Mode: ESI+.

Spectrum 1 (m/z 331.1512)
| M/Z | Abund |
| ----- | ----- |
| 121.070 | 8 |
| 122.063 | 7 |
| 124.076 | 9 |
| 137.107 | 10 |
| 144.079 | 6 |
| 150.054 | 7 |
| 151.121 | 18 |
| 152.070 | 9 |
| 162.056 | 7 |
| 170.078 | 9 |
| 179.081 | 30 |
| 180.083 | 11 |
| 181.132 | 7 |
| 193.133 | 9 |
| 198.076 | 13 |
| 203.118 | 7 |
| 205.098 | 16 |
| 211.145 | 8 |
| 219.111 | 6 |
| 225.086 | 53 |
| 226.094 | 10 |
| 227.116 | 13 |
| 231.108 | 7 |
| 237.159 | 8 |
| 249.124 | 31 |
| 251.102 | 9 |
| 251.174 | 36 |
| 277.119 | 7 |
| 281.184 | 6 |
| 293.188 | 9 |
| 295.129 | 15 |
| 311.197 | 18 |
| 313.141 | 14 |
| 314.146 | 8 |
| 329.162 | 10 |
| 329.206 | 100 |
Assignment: Mass differences fit H2O to 313.141, 2 H2O to 295.129. Low-mass fragments fit 137.107 C8H13N2+. RT = 104 s

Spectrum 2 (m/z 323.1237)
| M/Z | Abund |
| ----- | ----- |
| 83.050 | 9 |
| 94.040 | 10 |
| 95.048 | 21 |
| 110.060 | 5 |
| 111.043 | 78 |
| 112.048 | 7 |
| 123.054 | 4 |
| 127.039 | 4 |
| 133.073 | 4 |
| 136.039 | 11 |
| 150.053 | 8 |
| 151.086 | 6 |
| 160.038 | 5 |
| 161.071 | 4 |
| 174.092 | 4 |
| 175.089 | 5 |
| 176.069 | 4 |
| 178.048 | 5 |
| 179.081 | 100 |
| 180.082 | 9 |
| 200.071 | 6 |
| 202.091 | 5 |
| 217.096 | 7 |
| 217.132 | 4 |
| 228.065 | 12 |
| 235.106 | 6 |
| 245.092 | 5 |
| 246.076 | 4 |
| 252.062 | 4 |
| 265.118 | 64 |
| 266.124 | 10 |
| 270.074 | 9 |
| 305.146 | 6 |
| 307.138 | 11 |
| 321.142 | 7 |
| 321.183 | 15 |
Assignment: Tentative composition C15H19N2O6+. Estimated probability 0.60. RT = 109 s.
Peaks: m/z 270.074 C15H12NO4+ | m/z 265.118 C13H17N2O4+ | m/z 246.076 C13H12NO4+ | m/z 245.092 C13H13N2O3+ | m/z 235.106 C12H15N2O3+ | m/z 228.065 C13H10NO3+ | m/z 217.132 C13H17N2O+ | m/z 217.096 C12H13N2O2+ | m/z 200.071 C12H10NO2+ | m/z 179.081 C9H11N2O2+ | m/z 178.048 C9H8NO3+ | m/z 176.069 C10H10NO2+ | m/z 161.071 C9H9N2O+ | m/z 160.038 C9H6NO2+ | m/z 151.086 C8H11N2O+ | m/z 150.053 C8H8NO2+ | m/z 136.039 C7H6NO2+ | m/z 127.039 C6H7O3+ | m/z 111.043 C6H7O2+ | m/z 110.060 C6H8NO+ | m/z 95.048 C6H7O+ | m/z 83.050 C5H7O+

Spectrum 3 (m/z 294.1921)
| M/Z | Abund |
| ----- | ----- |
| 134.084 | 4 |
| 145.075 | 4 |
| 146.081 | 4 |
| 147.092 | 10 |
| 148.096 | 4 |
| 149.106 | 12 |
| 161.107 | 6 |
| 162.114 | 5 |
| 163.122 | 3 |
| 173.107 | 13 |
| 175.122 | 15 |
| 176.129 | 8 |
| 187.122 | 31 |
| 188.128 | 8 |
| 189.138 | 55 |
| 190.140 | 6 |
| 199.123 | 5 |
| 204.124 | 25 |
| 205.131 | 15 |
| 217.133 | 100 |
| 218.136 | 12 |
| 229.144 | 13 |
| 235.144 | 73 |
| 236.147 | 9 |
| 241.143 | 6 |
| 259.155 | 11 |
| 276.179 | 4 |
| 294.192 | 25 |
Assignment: C14H24N5O2+; most likely C14H23N5O2 as [M+H]+. No structure assigned. This scan alone may not settle the call. Estimated probability 0.81. RT = 112 s.
Peaks: m/z 294.192 precursor | m/z 259.155 C14H19N4O+ | m/z 241.143 C14H17N4+ | m/z 235.144 C13H19N2O2+ | m/z 229.144 C13H17N4+ | m/z 217.133 C13H17N2O+ | m/z 205.131 C12H17N2O+ | m/z 199.123 C13H15N2+ | m/z 189.138 C12H17N2+ | m/z 187.122 C12H15N2+ | m/z 175.122 C11H15N2+ | m/z 173.107 C11H13N2+ | m/z 161.107 C10H13N2+ | m/z 149.106 C9H13N2+

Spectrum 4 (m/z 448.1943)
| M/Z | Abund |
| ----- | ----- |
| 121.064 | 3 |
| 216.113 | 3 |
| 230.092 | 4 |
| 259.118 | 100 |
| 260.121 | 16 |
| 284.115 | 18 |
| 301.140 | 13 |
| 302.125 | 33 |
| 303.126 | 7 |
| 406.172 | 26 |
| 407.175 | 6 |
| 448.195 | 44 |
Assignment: [M+H]+ of C19H25N7O6; best candidate, uncertain: NC1=NC2NCC(CNc3ccc(C(=O)NC(CCC(=O)O)C(=O)O)cc3)NC2C(=O)N1. Estimated probability 0.57. RT = 114 s.
Peaks: m/z 448.195 precursor | m/z 406.172 C18H24N5O6+ | m/z 302.125 C14H16N5O3+ | m/z 284.115 C14H14N5O2+
Structure candidates for C19H25N7O6 [M+H]+, most likely first: NC1=NC2NCC(CNc3ccc(C(=O)NC(CCC(=O)O)C(=O)O)cc3)NC2C(=O)N1: 57% | none of these: 43%

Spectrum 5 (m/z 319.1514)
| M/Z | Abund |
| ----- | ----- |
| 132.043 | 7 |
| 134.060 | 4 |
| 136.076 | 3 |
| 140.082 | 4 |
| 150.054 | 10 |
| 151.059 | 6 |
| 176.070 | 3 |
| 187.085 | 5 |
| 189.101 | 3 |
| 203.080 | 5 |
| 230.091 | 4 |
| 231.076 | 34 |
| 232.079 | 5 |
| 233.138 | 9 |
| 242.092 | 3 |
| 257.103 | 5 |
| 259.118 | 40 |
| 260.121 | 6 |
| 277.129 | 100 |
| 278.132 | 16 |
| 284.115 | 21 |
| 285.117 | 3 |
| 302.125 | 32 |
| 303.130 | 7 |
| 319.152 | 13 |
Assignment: Tentative composition C14H19N6O3+. This scan alone may not settle the call. Estimated probability 0.72. RT = 117 s.
Peaks: m/z 319.152 precursor | m/z 302.125 C14H16N5O3+ | m/z 284.115 C14H14N5O2+ | m/z 277.129 C13H17N4O3+ | m/z 259.118 C13H15N4O2+ | m/z 257.103 C13H13N4O2+ | m/z 233.138 C12H17N4O+ | m/z 231.076 C12H11N2O3+ | m/z 203.080 C11H11N2O2+ | m/z 187.085 C11H11N2O+ | m/z 151.059 C6H7N4O+ | m/z 150.054 C8H8NO2+ | m/z 134.060 C8H8NO+ | m/z 132.043 C8H6NO+

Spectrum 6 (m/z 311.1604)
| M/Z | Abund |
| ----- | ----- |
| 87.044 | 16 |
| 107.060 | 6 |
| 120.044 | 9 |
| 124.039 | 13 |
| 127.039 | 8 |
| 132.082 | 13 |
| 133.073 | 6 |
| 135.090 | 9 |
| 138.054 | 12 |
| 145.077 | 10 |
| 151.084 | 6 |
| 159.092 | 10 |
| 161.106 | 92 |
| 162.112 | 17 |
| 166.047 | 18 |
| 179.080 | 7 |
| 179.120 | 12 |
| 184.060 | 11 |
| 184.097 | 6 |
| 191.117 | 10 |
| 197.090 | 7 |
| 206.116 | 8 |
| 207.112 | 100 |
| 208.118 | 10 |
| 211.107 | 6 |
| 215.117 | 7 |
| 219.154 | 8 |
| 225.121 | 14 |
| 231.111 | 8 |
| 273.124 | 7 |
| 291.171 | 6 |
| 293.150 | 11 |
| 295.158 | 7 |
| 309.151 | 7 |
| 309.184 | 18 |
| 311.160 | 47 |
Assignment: Mass differences fit H2O to 293.150. Low-mass fragments fit 87.044 C4H7O2+. RT = 117 s

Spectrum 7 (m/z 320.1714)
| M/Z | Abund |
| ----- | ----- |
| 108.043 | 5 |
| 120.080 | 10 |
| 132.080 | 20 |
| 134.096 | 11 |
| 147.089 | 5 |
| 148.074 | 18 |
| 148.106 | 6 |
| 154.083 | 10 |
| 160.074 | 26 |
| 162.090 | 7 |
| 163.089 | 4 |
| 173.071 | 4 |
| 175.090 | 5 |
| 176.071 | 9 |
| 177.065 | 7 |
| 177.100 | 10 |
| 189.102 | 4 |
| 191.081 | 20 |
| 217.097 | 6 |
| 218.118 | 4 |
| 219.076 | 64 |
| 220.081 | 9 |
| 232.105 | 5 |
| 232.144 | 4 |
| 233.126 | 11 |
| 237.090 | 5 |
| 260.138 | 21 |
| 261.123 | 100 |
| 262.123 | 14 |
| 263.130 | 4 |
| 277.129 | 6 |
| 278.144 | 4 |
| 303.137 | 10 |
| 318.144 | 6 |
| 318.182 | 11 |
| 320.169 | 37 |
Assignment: Reads as calcium adduct ion (CaC14H29N2O2Na+). Estimated probability 0.53. RT = 123 s

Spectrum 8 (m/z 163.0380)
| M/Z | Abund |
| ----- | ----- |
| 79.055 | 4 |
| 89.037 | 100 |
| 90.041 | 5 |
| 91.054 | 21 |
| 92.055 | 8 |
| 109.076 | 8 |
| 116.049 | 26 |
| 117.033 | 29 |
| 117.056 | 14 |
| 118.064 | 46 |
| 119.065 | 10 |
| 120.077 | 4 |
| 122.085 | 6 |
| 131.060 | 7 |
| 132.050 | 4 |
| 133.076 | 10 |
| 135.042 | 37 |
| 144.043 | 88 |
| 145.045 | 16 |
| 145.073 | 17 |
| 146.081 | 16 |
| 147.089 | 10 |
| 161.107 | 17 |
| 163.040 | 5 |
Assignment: Ion formula C9H7O3+; adduct and structure open. Some main peaks are unassigned, so the spectrum may be mixed. RT = 125 s

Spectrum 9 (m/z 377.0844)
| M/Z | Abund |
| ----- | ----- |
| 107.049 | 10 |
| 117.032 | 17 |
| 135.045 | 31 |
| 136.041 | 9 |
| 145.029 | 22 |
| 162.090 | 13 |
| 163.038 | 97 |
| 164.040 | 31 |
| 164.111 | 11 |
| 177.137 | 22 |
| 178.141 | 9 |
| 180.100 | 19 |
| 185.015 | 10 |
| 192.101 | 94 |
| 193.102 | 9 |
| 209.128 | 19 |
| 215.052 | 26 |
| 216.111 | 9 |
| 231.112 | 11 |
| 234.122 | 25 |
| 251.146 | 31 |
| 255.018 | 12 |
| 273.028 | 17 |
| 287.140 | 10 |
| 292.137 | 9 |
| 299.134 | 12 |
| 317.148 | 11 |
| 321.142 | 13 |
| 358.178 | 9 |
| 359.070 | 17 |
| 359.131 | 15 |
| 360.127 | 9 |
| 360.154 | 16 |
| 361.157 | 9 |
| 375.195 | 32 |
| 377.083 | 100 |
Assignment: Tentative composition C16H18NaO9+. RT = 127 s

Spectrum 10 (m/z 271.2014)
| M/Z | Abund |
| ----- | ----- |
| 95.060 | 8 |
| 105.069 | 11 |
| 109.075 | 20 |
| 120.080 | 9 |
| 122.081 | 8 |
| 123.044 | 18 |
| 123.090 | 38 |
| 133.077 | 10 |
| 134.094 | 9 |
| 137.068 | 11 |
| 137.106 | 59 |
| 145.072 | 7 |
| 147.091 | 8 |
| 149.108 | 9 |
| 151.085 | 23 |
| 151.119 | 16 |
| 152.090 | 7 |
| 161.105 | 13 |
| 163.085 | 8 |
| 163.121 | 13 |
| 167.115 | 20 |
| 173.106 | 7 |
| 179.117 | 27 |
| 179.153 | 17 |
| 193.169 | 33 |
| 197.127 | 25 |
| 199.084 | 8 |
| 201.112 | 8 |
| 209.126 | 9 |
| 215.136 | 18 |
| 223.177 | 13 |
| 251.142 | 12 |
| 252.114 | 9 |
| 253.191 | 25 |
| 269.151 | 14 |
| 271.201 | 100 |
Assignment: C14H27N2O3+; most likely C14H26N2O3 as [M+H]+. No structure assigned. Estimated probability 0.83. RT = 133 s.
Peaks: m/z 271.201 precursor | m/z 253.191 C14H25N2O2+ | m/z 223.177 C13H23N2O+ | m/z 215.136 C10H19N2O3+ | m/z 209.126 C11H17N2O2+ | m/z 197.127 C10H17N2O2+ | m/z 193.169 C12H21N2+ | m/z 179.153 C11H19N2+ | m/z 173.106 C11H13N2+ | m/z 167.115 C9H15N2O+ | m/z 137.106 C8H13N2+ | m/z 134.094 C9H12N+ | m/z 133.077 C8H9N2+ | m/z 123.090 C7H11N2+ | m/z 123.044 C7H7O2+ | m/z 122.081 C4H12NO3+ | m/z 120.080 C8H10N+ | m/z 109.075 C6H9N2+ | m/z 105.069 C8H9+ | m/z 95.060 C5H7N2+

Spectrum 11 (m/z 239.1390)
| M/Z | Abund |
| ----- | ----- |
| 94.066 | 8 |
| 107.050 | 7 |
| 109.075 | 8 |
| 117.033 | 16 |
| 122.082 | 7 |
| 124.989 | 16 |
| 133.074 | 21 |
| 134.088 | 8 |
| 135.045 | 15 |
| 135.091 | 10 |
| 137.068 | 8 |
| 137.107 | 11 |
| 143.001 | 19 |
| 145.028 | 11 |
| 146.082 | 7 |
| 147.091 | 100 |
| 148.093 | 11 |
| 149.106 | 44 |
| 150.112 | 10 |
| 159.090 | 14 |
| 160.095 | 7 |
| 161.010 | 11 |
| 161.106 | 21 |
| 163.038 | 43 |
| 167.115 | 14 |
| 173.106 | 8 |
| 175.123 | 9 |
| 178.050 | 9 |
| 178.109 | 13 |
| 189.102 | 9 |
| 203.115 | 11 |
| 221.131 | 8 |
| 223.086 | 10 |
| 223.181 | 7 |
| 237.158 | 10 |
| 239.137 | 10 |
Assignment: C12H19N2O3+; most likely C12H18N2O3 as [M+H]+. No structure assigned. Estimated probability 0.81. RT = 133 s.
Peaks: m/z 239.137 precursor | m/z 203.115 C12H15N2O+ | m/z 189.102 C11H13N2O+ | m/z 175.123 C11H15N2+ | m/z 173.106 C11H13N2+ | m/z 161.106 C10H13N2+ | m/z 159.090 C10H11N2+ | m/z 149.106 C9H13N2+ | m/z 137.107 C8H13N2+ | m/z 133.074 C8H9N2+ | m/z 117.033 C8H5O+ | m/z 109.075 C6H9N2+ | m/z 107.050 C7H7O+ | m/z 94.066 C6H8N+

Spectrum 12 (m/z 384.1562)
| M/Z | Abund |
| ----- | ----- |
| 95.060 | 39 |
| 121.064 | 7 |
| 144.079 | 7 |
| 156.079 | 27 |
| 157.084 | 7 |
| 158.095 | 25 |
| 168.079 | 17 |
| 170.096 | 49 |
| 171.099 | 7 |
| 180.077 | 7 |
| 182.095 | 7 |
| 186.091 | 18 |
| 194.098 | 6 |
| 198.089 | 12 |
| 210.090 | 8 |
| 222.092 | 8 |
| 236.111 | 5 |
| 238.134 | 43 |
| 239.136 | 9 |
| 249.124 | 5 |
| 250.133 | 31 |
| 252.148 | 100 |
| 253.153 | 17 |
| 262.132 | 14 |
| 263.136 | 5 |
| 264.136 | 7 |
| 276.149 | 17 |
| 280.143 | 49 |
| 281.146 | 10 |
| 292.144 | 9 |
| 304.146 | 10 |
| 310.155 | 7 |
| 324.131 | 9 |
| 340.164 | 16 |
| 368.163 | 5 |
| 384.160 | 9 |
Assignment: Reads as calcium adduct ion (CaC16H28N2O6+). Estimated probability 0.57. RT = 135 s

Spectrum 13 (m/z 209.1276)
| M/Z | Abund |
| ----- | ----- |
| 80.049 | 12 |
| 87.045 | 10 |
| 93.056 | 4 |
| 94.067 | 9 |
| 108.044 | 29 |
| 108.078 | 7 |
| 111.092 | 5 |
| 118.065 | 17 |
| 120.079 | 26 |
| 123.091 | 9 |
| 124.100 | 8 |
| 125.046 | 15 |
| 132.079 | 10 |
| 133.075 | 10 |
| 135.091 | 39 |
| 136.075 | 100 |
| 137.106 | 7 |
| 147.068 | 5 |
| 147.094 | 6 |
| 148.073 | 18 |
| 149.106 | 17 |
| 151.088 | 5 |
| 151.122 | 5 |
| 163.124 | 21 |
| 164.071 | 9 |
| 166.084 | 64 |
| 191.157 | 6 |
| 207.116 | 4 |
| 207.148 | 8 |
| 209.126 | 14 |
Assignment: Tentative composition C11H17N2O2+. Estimated probability 0.82. RT = 139 s.
Peaks: m/z 209.126 precursor | m/z 166.084 C9H12NO2+ | m/z 164.071 C9H10NO2+ | m/z 151.122 C9H15N2+ | m/z 149.106 C9H13N2+ | m/z 137.106 C8H13N2+ | m/z 136.075 C8H10NO+ | m/z 133.075 C8H9N2+ | m/z 132.079 C9H10N+ | m/z 123.091 C7H11N2+ | m/z 120.079 C8H10N+ | m/z 118.065 C8H8N+ | m/z 111.092 C6H11N2+ | m/z 108.044 C6H6NO+ | m/z 87.045 C4H7O2+ | m/z 80.049 C5H6N+

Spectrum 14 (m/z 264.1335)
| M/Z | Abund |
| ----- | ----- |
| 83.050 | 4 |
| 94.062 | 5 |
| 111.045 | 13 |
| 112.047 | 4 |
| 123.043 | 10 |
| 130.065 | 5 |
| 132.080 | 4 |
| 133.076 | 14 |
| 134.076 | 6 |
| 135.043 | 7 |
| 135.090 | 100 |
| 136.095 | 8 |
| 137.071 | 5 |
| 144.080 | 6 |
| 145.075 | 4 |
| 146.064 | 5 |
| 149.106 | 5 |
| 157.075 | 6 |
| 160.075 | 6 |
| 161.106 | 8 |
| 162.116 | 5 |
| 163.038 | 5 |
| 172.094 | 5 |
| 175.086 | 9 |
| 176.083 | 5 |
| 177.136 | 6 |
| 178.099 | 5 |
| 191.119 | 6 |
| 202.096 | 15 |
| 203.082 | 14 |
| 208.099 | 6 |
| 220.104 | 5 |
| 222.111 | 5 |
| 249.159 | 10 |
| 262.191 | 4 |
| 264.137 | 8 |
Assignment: Low-mass fragments fit 130.065 C9H8N+. Formula candidates: C13H18N3O3+ 0.31. RT = 143 s

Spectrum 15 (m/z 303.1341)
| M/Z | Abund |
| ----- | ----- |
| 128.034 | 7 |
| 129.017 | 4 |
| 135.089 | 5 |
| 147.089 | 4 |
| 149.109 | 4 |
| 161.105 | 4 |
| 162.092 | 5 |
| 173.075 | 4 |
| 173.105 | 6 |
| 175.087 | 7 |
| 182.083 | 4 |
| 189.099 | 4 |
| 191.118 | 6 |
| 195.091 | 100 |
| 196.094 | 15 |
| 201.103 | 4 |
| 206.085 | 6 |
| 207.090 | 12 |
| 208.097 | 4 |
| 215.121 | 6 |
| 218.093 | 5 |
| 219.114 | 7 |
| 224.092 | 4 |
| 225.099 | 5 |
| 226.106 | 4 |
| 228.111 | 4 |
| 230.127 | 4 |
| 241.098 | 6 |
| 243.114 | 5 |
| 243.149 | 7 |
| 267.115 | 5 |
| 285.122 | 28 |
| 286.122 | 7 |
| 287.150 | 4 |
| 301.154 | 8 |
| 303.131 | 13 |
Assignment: [M+H]+ of C16H18N2O4; best candidate, uncertain: Aspergillspin B, OCC(O)C(O)CC(O)c1nccc2c1[nH]c1ccccc12. Likely class: Harmala alkaloids. Estimated probability 0.57. RT = 145 s.
Peaks: m/z 303.131 precursor | m/z 285.122 C16H17N2O3+ | m/z 241.098 C14H13N2O2+ | m/z 225.099 C14H13N2O+ | m/z 219.114 C12H15N2O2+ | m/z 207.090 C14H11N2+ | m/z 195.091 C13H11N2+ | m/z 191.118 C11H15N2O+ | m/z 189.099 C11H13N2O+ | m/z 175.087 C10H11N2O+ | m/z 173.105 C11H13N2+ | m/z 162.092 C10H12NO+ | m/z 161.105 C10H13N2+ | m/z 128.034 C5H6NO3+
Structure candidates for C16H18N2O4 [M+H]+, most likely first: Aspergillspin B, OCC(O)C(O)CC(O)c1nccc2c1[nH]c1ccccc12: 57% | none of these: 43%

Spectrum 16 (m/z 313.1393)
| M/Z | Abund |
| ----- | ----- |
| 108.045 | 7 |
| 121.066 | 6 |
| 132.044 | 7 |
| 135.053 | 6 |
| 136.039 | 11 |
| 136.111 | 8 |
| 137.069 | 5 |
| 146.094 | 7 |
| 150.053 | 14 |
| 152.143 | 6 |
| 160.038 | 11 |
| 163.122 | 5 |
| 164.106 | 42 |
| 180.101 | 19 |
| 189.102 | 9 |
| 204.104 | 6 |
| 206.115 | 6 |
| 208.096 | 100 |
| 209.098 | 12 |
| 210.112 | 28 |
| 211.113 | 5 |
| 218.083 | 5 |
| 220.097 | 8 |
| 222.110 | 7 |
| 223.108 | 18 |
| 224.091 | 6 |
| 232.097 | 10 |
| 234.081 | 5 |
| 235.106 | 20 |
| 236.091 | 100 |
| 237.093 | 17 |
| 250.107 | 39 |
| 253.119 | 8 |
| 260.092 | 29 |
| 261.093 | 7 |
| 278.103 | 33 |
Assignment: C14H21N2O6+; most likely C14H20N2O6 as [M+H]+. No structure assigned. Estimated probability 0.75. RT = 153 s.
Peaks: m/z 278.103 C14H16NO5+ | m/z 260.092 C14H14NO4+ | m/z 250.107 C13H16NO4+ | m/z 236.091 C12H14NO4+ | m/z 235.106 C12H15N2O3+ | m/z 232.097 C13H14NO3+ | m/z 224.091 C11H14NO4+ | m/z 223.108 C11H15N2O3+ | m/z 222.110 C12H16NO3+ | m/z 220.097 C12H14NO3+ | m/z 210.112 C11H16NO3+ | m/z 208.096 C11H14NO3+ | m/z 206.115 C12H16NO2+ | m/z 189.102 C11H13N2O+ | m/z 180.101 C10H14NO2+ | m/z 164.106 C10H14NO+ | m/z 163.122 C10H15N2+ | m/z 160.038 C9H6NO2+ | m/z 152.143 C10H18N+ | m/z 150.053 C8H8NO2+ | m/z 146.094 C10H12N+ | m/z 137.069 C7H9N2O+ | m/z 136.111 C9H14N+ | m/z 136.039 C7H6NO2+ | m/z 135.053 C7H7N2O+ | m/z 132.044 C8H6NO+ | m/z 108.045 C6H6NO+

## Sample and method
Organism or sample type: Solanum tuberosum
Instrument: maXis
Preparation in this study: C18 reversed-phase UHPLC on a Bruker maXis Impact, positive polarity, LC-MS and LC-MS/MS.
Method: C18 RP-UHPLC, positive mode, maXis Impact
Study: Food potato 2018
